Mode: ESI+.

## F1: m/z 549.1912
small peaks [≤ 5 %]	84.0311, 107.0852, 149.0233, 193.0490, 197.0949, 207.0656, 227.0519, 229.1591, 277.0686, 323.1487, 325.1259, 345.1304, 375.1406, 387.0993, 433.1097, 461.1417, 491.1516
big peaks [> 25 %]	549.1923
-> Ion formula probably C25H34NaO12+. Estimated probability 0.88. RT = 12.7 min.
Peak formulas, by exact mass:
549.1923 C25H34NaO12+ (precursor)
433.1097 C19H22NaO10+
375.1406 C18H24NaO7+
345.1304 C17H22NaO6+
323.1487 C17H23O6+
227.0519 C8H12NaO6+
197.0949 C14H13O+
193.0490 C10H9O4+
149.0233 C8H5O3+
107.0852 C8H11+

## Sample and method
Source given for the study: environmental samples
Acquired on: LTQ Orbitrap Elite
Preparation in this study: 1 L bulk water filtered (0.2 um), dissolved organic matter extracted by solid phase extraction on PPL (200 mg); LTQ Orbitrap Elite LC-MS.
Extract: solid phase extraction, PPL 200 mg
Material: bulk seawater dissolved organic matter
Data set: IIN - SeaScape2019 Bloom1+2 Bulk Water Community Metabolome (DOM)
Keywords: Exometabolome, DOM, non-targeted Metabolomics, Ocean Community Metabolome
